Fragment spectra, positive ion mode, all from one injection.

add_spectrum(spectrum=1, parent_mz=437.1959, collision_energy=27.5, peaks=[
    (437.1955,38,"C26H29O6+ (precursor)"),
    (419.1829,47),
    (391.1902,104,"C25H27O4+ (loss of CH2O2)"),
    (254.1302,181,"C17H18O2+•"),
    (239.1067,42,"C16H15O2+"),
    (211.1118,102,"C15H15O+"),
    (199.1116,44,"C14H15O+"),
    (197.0962,40,"C14H13O+"),
    (185.0962,41,"C13H13O+"),
    (175.1119,62,"C12H15O+"),
    (175.0755,44,"C11H11O2+"),
    (173.0961,41,"C12H13O+"),
    (169.1011,42,"C13H13+"),
    (163.0755,38),
    (159.0805,252,"C11H11O+"),
    (157.1014,37),
    (155.0855,52,"C12H11+"),
    (147.0804,46,"C10H11O+"),
    (145.0648,78,"C10H9O+"),
    (143.0857,40,"C11H11+"),
    (137.0598,999,"C8H9O2+"),
    (135.0805,47,"C9H11O+"),
    (133.0650,57,"C9H9O+"),
    (131.0856,56,"C10H11+"),
    (129.0699,50,"C10H9+"),
    (119.0860,43,"C9H11+"),
    (117.0704,50,"C9H9+"),
    (115.0543,37),
    (109.0652,290,"C7H9O+"),
    (107.0860,37),
    (105.0703,99,"C8H9+"),
    (95.0497,57,"C6H7O+"),
    (91.0548,123,"C7H7+"),
    (81.0706,859,"C6H9+"),
    (79.0549,162,"C6H7+"),
    (69.0343,120,"C4H5O+")
])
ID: Ion formula probably C26H29O6+. (p = 0.79).

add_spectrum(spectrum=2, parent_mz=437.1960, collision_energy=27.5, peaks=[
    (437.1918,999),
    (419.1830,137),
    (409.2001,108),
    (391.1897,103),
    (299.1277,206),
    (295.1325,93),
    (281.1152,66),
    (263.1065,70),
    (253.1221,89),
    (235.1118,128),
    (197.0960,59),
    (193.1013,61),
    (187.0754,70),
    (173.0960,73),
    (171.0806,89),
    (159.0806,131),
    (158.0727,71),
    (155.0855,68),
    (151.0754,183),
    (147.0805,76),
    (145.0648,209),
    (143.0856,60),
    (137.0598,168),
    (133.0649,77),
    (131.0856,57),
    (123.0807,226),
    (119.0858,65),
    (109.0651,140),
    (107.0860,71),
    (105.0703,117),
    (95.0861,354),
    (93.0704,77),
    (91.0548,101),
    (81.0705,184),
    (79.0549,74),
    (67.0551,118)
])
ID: Formula candidates: C26H29O6+, score 0.88; C18H33N2O8S+, score 0.11. If C26H29O6+: main product ions: 299.1277 C18H19O4+, 295.1325 C19H19O3+, 263.1065 C18H15O2+, 253.1221 C17H17O2+, 235.1118 C17H15O+, 197.0960 C14H13O+, 193.1013 C15H13+, 187.0754 C12H11O2+, 173.0960 C12H13O+, 171.0806 C12H11O+, 159.0806 C11H11O+, 155.0855 C12H11+, 151.0754 C9H11O2+, 147.0805 C10H11O+, 145.0648 C10H9O+, 143.0856 C11H11+, 137.0598 C8H9O2+, 133.0649 C9H9O+, 131.0856 C10H11+, 123.0807 C8H11O+, 119.0858 C9H11+, 109.0651 C7H9O+, 107.0860 C8H11+, 105.0703 C8H9+, 95.0861 C7H11+, 93.0704 C7H9+, 91.0548 C7H7+, 81.0705 C6H9+, 79.0549 C6H7+, 67.0551 C5H7+.

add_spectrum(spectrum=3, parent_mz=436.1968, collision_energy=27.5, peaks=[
    (436.2026,246,"C22H30NO8+ (precursor)"),
    (422.9559,85),
    (401.1595,999,"C22H25O7+ (loss of H2O + NH3)"),
    (370.1419,225,"C21H22O6+•"),
    (369.1328,255,"C21H21O6+ (loss of CH9NO2)"),
    (345.1331,299,"C19H21O6+ (loss of C3H9NO2)"),
    (344.1255,152,"C19H20O6+•"),
    (333.0959,286),
    (329.1018,118),
    (317.1010,420),
    (303.0497,108),
    (302.0775,199),
    (287.0550,80),
    (286.0822,104),
    (281.0808,176),
    (219.1002,122),
    (190.9658,81),
    (147.0438,118,"C9H7O2+"),
    (133.1014,117,"C10H13+"),
    (131.1680,75),
    (109.0643,79,"C7H9O+"),
    (105.0702,130,"C8H9+"),
    (95.0862,129,"C7H11+"),
    (91.0548,195,"C7H7+"),
    (81.0704,139,"C6H9+"),
    (69.0705,75,"C5H9+"),
    (69.0330,704,"C4H5O+"),
    (67.0550,134,"C5H7+"),
    (55.0550,87,"C4H7+")
])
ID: Ion formula probably C22H30NO8+. (p = 0.73).

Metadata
Species named by the depositors: Schisandra chinensis
Acquired on: Q Exactive
Data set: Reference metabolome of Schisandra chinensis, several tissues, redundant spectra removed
